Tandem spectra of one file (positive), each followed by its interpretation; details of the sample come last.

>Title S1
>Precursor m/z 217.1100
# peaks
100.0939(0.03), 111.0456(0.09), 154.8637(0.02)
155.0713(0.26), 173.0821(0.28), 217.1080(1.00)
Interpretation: Low-mass fragments fit 173.0821 C8H13O4+, 155.0713 C8H11O3+. Elutes at 48 s.

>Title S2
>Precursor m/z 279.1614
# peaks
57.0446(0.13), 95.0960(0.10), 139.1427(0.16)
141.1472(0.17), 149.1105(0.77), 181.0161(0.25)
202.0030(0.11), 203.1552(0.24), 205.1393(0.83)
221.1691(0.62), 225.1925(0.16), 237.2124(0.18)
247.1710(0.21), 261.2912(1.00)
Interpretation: Tentative composition C16H23O4+. A better scan would help confirm this. Much of the strong signal is not assigned to this ion. Elutes at 64 s.

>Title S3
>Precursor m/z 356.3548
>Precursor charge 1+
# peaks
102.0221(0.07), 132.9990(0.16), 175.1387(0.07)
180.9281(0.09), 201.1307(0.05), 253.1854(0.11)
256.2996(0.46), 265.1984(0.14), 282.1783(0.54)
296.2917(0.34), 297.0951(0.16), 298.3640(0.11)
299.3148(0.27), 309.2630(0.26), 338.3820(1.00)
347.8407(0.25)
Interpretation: Tentative composition C22H46NO2+. A better scan would help confirm this. Much of the strong signal is not assigned to this ion. Elutes at 88 s.

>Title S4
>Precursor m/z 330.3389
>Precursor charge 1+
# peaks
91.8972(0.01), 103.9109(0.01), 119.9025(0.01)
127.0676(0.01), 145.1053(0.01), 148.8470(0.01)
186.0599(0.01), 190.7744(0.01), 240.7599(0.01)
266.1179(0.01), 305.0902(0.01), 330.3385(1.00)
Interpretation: Tentative composition C20H44NO2+. A better scan would help confirm this. Elutes at 78 s.

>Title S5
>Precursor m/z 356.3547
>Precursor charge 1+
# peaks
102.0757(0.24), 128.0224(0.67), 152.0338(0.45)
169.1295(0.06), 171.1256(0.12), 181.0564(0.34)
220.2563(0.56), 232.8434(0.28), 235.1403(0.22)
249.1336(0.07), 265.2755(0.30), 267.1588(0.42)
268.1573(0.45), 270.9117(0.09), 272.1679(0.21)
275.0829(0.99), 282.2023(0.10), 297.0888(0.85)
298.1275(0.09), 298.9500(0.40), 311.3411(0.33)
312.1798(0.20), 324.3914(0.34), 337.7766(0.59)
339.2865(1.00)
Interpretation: Tentative composition C22H46NO2+. Much of the strong signal is not assigned to this ion. Elutes at 67 s.

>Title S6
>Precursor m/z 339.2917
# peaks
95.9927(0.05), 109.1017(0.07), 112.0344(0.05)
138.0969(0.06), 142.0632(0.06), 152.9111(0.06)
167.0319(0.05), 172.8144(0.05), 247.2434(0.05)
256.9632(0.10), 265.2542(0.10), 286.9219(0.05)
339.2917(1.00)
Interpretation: Tentative composition C21H39O3+. A better scan would help confirm this. Elutes at 54 s.

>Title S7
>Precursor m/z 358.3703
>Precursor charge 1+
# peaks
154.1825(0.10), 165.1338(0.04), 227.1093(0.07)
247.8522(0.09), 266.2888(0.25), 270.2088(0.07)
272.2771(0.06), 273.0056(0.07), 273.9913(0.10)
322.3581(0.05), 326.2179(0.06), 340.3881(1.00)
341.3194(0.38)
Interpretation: Tentative composition C22H48NO2+. Much of the strong signal is not assigned to this ion. Elutes at 83 s.

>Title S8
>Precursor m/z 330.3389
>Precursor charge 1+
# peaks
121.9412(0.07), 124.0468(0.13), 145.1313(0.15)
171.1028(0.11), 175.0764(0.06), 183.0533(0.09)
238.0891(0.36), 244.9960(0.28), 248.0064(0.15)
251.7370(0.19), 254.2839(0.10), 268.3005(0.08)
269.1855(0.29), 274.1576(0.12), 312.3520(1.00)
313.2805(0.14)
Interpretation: Tentative composition C20H44NO2+. A better scan would help confirm this. Much of the strong signal is not assigned to this ion. Elutes at 79 s.

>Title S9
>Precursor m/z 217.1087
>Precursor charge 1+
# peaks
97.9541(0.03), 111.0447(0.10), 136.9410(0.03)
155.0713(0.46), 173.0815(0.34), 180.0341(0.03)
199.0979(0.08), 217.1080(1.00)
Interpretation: Formula candidates: C10H17O5+ (score 0.87, explains 78%). The first would be C10H16O5 as [M+H]+. Assuming C10H17O5+: assigned ions: 199.0979 C10H15O4+, 173.0815 C8H13O4+, 155.0713 C8H11O3+, 111.0447 C6H7O2+. Neutral losses: H2O to 199.0979. Elutes at 92 s.

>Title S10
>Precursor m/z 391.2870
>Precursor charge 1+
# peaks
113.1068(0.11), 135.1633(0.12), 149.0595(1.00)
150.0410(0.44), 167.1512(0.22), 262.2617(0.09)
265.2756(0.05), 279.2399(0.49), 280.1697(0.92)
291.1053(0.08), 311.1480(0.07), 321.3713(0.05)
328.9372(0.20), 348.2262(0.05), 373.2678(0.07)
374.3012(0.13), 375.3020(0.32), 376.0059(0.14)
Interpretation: Tentative composition C24H39O4+. A better scan would help confirm this. Much of the strong signal is not assigned to this ion. Elutes at 73 s.

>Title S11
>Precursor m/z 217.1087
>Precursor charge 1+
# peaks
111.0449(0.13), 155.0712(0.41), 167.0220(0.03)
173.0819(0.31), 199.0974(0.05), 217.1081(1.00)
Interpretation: Formula candidates: C10H17O5+ (score 0.88, explains 91%). The first would be C10H16O5 as [M+H]+. Assuming C10H17O5+: peaks explained: 199.0974 C10H15O4+, 173.0819 C8H13O4+, 155.0712 C8H11O3+, 111.0449 C6H7O2+. Neutral losses: H2O to 199.0974. Elutes at 59 s.

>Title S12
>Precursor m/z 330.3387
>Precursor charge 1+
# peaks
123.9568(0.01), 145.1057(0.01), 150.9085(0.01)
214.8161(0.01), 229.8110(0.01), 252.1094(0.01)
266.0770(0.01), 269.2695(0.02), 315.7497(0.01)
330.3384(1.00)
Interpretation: Tentative composition C20H44NO2+. Elutes at 57 s.

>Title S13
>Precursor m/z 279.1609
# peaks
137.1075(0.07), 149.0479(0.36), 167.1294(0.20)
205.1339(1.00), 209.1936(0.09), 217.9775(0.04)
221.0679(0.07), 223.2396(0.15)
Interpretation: Tentative composition C16H23O4+. A better scan would help confirm this. Much of the strong signal is not assigned to this ion. Elutes at 86 s.

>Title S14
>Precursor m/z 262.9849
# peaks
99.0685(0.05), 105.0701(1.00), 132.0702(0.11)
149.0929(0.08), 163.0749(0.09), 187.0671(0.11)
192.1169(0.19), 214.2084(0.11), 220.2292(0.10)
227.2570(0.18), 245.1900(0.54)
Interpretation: Not annotated. Elutes at 96 s.

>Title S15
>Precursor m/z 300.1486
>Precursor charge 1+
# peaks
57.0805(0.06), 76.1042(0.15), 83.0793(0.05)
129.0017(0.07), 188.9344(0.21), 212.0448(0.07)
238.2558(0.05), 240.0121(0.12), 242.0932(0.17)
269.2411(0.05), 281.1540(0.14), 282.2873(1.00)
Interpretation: Tentative composition C14H23ClN3O2+. A better scan would help confirm this. Much of the strong signal is not assigned to this ion. Elutes at 89 s.

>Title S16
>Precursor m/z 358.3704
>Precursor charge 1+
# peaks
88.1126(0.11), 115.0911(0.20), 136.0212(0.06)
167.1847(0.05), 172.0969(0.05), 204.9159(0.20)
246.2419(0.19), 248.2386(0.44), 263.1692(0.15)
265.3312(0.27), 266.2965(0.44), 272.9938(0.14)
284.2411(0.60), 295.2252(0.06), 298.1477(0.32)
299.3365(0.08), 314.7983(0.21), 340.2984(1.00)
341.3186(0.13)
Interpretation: Tentative composition C22H48NO2+. A better scan would help confirm this. Much of the strong signal is not assigned to this ion. Elutes at 72 s.

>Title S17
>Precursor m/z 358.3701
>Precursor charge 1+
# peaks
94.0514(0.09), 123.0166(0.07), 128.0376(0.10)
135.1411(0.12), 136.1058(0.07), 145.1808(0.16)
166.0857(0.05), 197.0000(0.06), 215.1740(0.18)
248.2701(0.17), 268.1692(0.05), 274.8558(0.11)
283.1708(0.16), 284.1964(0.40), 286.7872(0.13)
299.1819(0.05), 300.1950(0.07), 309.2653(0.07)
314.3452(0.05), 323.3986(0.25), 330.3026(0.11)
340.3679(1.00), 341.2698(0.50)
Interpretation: Tentative composition C22H48NO2+. Much of the strong signal is not assigned to this ion. Elutes at 61 s.

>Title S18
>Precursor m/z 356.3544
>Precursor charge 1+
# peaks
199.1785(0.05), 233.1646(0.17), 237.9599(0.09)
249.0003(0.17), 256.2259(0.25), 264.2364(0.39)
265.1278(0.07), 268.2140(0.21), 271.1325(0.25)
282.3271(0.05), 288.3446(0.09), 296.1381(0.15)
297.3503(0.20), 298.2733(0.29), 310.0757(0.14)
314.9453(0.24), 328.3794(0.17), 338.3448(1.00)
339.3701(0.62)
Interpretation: Ion formula C22H46NO2+; adduct and structure open. Much of the strong signal is not assigned to this ion. Elutes at 56 s.

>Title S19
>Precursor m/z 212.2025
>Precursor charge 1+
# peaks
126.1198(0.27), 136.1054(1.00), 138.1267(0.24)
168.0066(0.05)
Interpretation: Tentative composition C13H26NO+. A better scan would help confirm this. Much of the strong signal is not assigned to this ion. Elutes at 59 s.

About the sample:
Species: Homo sapiens
Mass spectrometer: LTQ Orbitrap Velos
Study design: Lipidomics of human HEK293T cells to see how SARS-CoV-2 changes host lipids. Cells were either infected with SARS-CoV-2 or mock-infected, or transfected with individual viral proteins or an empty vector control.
Strain: HEK293T
Material: cells
Time: 48 h
Treatment: viral protein NSP8 plasmid
Study: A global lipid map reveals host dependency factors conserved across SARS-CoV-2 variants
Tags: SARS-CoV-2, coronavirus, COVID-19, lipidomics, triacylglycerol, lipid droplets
